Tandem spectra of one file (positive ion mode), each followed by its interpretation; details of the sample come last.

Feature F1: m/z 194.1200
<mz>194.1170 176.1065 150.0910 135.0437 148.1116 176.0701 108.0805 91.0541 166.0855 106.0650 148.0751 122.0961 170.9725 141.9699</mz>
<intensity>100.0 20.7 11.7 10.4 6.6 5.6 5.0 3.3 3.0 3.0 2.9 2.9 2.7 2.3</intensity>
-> Ion C11H16NO2+, likely [M+H]+ of C11H15NO2; structure open. RT 1.4 min.
Peak formulas, by exact mass: 194.1170 C11H16NO2+ precursor; 176.1065 C11H14NO+ (H2O lost); 166.0855 C9H12NO2+ (C2H4 lost); 150.0910 C9H12NO+ (C2H4O lost); 148.1116 C10H14N+ (CH2O2 lost); 148.0751 C9H10NO+ (C2H6O lost); 135.0437 C8H7O2+ (C3H9N lost); 122.0961 C8H12N+ (C3H4O2 lost); 108.0805 C7H10N+ (C4H6O2 lost); 106.0650 C7H8N+ (C4H8O2 lost); 91.0541 C7H7+ (C4H9NO2 lost)

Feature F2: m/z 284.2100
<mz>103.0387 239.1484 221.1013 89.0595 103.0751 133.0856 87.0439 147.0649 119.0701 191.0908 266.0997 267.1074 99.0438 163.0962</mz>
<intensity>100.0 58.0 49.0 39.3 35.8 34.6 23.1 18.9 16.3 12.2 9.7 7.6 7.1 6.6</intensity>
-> No confident formula. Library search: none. RT 1.4 min.

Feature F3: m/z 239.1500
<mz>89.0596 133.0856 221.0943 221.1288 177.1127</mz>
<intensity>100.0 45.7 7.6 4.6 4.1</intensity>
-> Fragments with one fitting formula: 89.0596 C4H9O2+. Often a marker: 89.0596 (polyethylene glycol unit); isomers are possible. No confident formula. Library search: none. RT 1.5 min.

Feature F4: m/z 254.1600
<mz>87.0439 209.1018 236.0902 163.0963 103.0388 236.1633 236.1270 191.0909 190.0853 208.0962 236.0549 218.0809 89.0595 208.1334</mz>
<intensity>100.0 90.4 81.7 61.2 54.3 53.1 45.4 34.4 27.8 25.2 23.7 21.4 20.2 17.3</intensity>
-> Ion C10H24NO6+, likely [M+NH4]+ of C10H20O6; structure open. RT 1.5 min.
Peak formulas, by exact mass: 209.1018 C8H17O6+ (C2H7N lost); 191.0909 C8H15O5+ (C2H9NO lost); 163.0963 C7H15O4+ (C3H9NO2 lost); 103.0388 C4H7O3+ (C6H17NO3 lost); 89.0595 C4H9O2+ (C6H15NO4 lost); 87.0439 C4H7O2+ (C6H17NO4 lost)

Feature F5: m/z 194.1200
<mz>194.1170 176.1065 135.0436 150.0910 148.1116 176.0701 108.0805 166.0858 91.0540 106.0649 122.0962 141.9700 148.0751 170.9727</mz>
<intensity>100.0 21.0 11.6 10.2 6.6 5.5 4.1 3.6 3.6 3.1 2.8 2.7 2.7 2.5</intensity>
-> Ion C11H16NO2+, likely [M+H]+ of C11H15NO2; structure open. RT 1.5 min.
Peak formulas, by exact mass: 194.1170 C11H16NO2+ precursor; 176.1065 C11H14NO+ (H2O lost); 166.0858 C9H12NO2+ (C2H4 lost); 150.0910 C9H12NO+ (C2H4O lost); 148.1116 C10H14N+ (CH2O2 lost); 148.0751 C9H10NO+ (C2H6O lost); 135.0436 C8H7O2+ (C3H9N lost); 122.0962 C8H12N+ (C3H4O2 lost); 108.0805 C7H10N+ (C4H6O2 lost); 106.0649 C7H8N+ (C4H8O2 lost); 91.0540 C7H7+ (C4H9NO2 lost)

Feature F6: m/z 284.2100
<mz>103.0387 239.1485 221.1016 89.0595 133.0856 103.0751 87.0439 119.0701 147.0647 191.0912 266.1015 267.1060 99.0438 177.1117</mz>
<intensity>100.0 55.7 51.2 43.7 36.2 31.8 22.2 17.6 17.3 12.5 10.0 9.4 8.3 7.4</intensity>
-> No confident formula. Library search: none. RT 1.6 min.

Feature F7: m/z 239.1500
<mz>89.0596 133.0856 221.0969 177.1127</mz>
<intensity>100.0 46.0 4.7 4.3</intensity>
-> Fragments with one fitting formula: 89.0596 C4H9O2+. Often a marker: 89.0596 (polyethylene glycol unit); isomers are possible. No confident formula. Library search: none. RT 1.6 min.

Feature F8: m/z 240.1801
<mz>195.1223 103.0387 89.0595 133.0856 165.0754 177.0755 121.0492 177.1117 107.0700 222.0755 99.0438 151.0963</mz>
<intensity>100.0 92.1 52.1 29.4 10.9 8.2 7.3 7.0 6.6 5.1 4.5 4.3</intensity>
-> Ion C10H26NO5+, likely [M+NH4]+ of C10H22O5; structure open. RT 1.6 min.
Peak formulas, by exact mass: 195.1223 C8H19O5+ (C2H7N lost); 177.1117 C8H17O4+ (C2H9NO lost); 151.0963 C6H15O4+ (C4H11NO lost); 121.0492 C4H9O4+ (C6H17NO lost); 107.0700 C4H11O3+ (C6H15NO2 lost); 103.0387 C4H7O3+ (C6H19NO2 lost); 99.0438 C5H7O2+ (C5H19NO3 lost); 89.0595 C4H9O2+ (C6H17NO3 lost)

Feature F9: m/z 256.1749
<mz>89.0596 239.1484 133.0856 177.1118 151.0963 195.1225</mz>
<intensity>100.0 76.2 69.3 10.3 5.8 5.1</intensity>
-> [M+NH4]+ of C10H22O6; best candidate, uncertain: pentaethylene glycol, OCCOCCOCCOCCOCCO. Class: Organooxygen compounds. RT 1.6 min.
Peak formulas, by exact mass: 239.1484 C10H23O6+ (NH3 lost); 195.1225 C8H19O5+ (C2H7NO lost); 177.1118 C8H17O4+ (C2H9NO2 lost); 151.0963 C6H15O4+ (C4H11NO2 lost); 89.0596 C4H9O2+ (C6H17NO4 lost)
Chance of each structure for C10H22O6 [M+NH4]+: pentaethylene glycol, OCCOCCOCCOCCOCCO, p=0.51; something else, p=0.49

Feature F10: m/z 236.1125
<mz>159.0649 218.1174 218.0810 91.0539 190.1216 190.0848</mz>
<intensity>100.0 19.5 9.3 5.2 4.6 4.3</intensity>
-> Likely triacetin, CC(=O)OCC(COC(C)=O)OC(C)=O (C9H14O6, [M+NH4]+). RT 1.6 min.
Peak formulas, by exact mass: 159.0649 C7H11O4+ (C2H7NO2 lost); 91.0539 C7H7+ (C2H11NO6 lost)
Chance of each structure for C9H14O6 [M+NH4]+: triacetin, CC(=O)OCC(COC(C)=O)OC(C)=O, p=0.79; 1,1-diacetyloxypropan-2-yl acetate, CC(=O)OC(C)C(OC(C)=O)OC(C)=O, p=0.04; something else, p=0.17

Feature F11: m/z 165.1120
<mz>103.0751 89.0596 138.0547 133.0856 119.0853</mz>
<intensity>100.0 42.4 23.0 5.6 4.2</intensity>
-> Likely Triethylene glycol monomethyl ether, COCCOCCOCCO (C7H16O4, [M+H]+). Class: Organooxygen compounds. RT 1.6 min.
Peak formulas, by exact mass: 103.0751 C5H11O2+ (*CCOCCOC); 89.0596 C4H9O2+ (C3H8O2 lost)
Chance of each structure for C7H16O4 [M+H]+: Triethylene glycol monomethyl ether, COCCOCCOCCO, p=0.75; something else, p=0.25

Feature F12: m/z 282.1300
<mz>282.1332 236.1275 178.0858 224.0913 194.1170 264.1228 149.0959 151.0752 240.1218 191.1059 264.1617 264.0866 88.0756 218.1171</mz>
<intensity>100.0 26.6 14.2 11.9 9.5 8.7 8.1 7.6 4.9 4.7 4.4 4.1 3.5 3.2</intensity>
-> Fragments with one fitting formula: 88.0756 C4H10NO+. No confident formula. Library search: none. RT 1.6 min.

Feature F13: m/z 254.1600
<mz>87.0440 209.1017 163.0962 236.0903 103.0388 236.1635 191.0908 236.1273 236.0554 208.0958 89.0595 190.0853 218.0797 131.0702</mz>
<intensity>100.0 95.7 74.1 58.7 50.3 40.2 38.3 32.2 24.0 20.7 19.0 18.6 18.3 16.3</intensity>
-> Ion C10H24NO6+, likely [M+NH4]+ of C10H20O6; structure open. RT 1.6 min.
Peak formulas, by exact mass: 209.1017 C8H17O6+ (C2H7N lost); 191.0908 C8H15O5+ (C2H9NO lost); 163.0962 C7H15O4+ (C3H9NO2 lost); 131.0702 C6H11O3+ (C4H13NO3 lost); 103.0388 C4H7O3+ (C6H17NO3 lost); 89.0595 C4H9O2+ (C6H15NO4 lost); 87.0440 C4H7O2+ (C6H17NO4 lost)

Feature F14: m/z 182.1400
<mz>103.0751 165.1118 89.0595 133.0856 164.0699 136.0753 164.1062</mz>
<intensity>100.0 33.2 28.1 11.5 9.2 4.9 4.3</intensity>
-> Fragments with one fitting formula: 165.1118 C7H17O4+. No confident formula. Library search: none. RT 1.7 min.

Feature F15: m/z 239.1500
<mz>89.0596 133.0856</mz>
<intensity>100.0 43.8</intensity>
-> Fragments with one fitting formula: 89.0596 C4H9O2+. Often a marker: 89.0596 (polyethylene glycol unit); isomers are possible. No confident formula. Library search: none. RT 1.7 min.

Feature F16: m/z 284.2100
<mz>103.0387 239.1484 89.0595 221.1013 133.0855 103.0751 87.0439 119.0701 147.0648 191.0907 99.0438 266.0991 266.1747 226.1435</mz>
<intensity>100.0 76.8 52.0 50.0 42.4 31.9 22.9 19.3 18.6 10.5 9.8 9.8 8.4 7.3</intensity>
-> No confident formula. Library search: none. RT 1.7 min.

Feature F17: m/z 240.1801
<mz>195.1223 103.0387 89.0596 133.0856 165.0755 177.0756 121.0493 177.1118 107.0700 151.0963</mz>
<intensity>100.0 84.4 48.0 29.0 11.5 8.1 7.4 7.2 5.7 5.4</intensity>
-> Ion C10H26NO5+, likely [M+NH4]+ of C10H22O5; structure open. RT 1.7 min.
Peak formulas, by exact mass: 195.1223 C8H19O5+ (C2H7N lost); 177.1118 C8H17O4+ (C2H9NO lost); 151.0963 C6H15O4+ (C4H11NO lost); 121.0493 C4H9O4+ (C6H17NO lost); 107.0700 C4H11O3+ (C6H15NO2 lost); 103.0387 C4H7O3+ (C6H19NO2 lost); 89.0596 C4H9O2+ (C6H17NO3 lost)

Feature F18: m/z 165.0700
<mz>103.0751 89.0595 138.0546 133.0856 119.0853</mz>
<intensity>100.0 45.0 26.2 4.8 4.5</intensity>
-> Fragments with one fitting formula: 103.0751 C5H11O2+, 89.0595 C4H9O2+. Often a marker: 89.0595 (polyethylene glycol unit); isomers are possible. No confident formula. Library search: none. RT 1.7 min.

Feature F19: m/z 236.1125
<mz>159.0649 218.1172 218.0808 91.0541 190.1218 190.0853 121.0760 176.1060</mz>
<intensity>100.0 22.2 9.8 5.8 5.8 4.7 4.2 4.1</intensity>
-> Likely triacetin, CC(=O)OCC(COC(C)=O)OC(C)=O (C9H14O6, [M+NH4]+). RT 1.7 min.
Peak formulas, by exact mass: 159.0649 C7H11O4+ (C2H7NO2 lost); 91.0541 C7H7+ (C2H11NO6 lost)
Chance of each structure for C9H14O6 [M+NH4]+: triacetin, CC(=O)OCC(COC(C)=O)OC(C)=O, p=0.79; 1,1-diacetyloxypropan-2-yl acetate, CC(=O)OC(C)C(OC(C)=O)OC(C)=O, p=0.04; something else, p=0.17

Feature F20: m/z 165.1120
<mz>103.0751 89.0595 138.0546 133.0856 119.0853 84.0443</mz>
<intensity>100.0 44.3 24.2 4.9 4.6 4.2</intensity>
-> Likely Triethylene glycol monomethyl ether, COCCOCCOCCO (C7H16O4, [M+H]+). Class: Organooxygen compounds. RT 1.7 min.
Peak formulas, by exact mass: 103.0751 C5H11O2+ (*CCOCCOC); 89.0595 C4H9O2+ (C3H8O2 lost)
Chance of each structure for C7H16O4 [M+H]+: Triethylene glycol monomethyl ether, COCCOCCOCCO, p=0.75; something else, p=0.25

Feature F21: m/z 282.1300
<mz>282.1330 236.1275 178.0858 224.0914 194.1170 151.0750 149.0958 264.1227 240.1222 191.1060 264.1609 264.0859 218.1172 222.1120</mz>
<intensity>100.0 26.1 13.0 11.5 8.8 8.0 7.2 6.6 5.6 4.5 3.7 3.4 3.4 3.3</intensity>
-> No confident formula. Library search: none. RT 1.7 min.

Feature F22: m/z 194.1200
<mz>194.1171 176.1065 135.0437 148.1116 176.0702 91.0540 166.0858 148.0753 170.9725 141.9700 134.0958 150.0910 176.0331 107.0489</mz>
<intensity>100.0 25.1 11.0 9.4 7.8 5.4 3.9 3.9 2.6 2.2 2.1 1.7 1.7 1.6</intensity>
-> Ion C11H16NO2+, likely [M+H]+ of C11H15NO2; structure open. RT 1.7 min.
Peak formulas, by exact mass: 194.1171 C11H16NO2+ precursor; 176.1065 C11H14NO+ (H2O lost); 166.0858 C9H12NO2+ (C2H4 lost); 150.0910 C9H12NO+ (C2H4O lost); 148.1116 C10H14N+ (CH2O2 lost); 148.0753 C9H10NO+ (C2H6O lost); 135.0437 C8H7O2+ (C3H9N lost); 134.0958 C9H12N+ (C2H4O2 lost); 107.0489 C7H7O+ (C4H9NO lost); 91.0540 C7H7+ (C4H9NO2 lost)

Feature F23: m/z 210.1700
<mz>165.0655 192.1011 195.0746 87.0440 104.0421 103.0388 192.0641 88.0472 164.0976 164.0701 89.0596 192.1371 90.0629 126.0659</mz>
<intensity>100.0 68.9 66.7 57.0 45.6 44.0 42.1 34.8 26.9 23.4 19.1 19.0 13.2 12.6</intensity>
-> No confident formula. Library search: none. RT 1.8 min.

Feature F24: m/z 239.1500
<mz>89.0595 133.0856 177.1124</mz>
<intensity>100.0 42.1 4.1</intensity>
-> Fragments with one fitting formula: 89.0595 C4H9O2+. Often a marker: 89.0595 (polyethylene glycol unit); isomers are possible. No confident formula. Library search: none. RT 1.8 min.

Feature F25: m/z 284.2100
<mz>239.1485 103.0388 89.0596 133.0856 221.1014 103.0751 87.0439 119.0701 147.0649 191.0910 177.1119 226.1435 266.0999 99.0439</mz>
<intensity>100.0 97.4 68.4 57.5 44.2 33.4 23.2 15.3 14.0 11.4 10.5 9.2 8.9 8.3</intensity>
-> No confident formula. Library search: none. RT 1.8 min.

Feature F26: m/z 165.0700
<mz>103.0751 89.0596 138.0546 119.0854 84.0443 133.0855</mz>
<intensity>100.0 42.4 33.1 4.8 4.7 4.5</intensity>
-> Fragments with one fitting formula: 103.0751 C5H11O2+, 89.0596 C4H9O2+. Often a marker: 89.0596 (polyethylene glycol unit); isomers are possible. No confident formula. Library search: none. RT 1.8 min.

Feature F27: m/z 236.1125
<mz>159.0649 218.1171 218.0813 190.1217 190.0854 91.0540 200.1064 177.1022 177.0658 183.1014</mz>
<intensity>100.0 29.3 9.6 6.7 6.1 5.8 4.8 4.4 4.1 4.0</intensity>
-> Likely triacetin, CC(=O)OCC(COC(C)=O)OC(C)=O (C9H14O6, [M+NH4]+). RT 1.8 min.
Peak formulas, by exact mass: 159.0649 C7H11O4+ (C2H7NO2 lost); 91.0540 C7H7+ (C2H11NO6 lost)
Chance of each structure for C9H14O6 [M+NH4]+: triacetin, CC(=O)OCC(COC(C)=O)OC(C)=O, p=0.78; 1,1-diacetyloxypropan-2-yl acetate, CC(=O)OC(C)C(OC(C)=O)OC(C)=O, p=0.04; something else, p=0.18

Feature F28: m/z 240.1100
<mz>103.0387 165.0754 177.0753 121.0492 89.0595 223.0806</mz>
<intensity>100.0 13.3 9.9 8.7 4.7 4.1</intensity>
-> Fragments with one fitting formula: 103.0387 C4H7O3+. No confident formula. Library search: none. RT 1.8 min.

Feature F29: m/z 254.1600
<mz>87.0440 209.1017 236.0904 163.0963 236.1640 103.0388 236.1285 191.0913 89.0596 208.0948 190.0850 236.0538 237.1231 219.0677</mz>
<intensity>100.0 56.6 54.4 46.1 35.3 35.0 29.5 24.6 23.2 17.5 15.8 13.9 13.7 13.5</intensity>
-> Ion C10H24NO6+, likely [M+NH4]+ of C10H20O6; structure open. RT 1.9 min.
Peak formulas, by exact mass: 209.1017 C8H17O6+ (C2H7N lost); 191.0913 C8H15O5+ (C2H9NO lost); 163.0963 C7H15O4+ (C3H9NO2 lost); 103.0388 C4H7O3+ (C6H17NO3 lost); 89.0596 C4H9O2+ (C6H15NO4 lost); 87.0440 C4H7O2+ (C6H17NO4 lost)
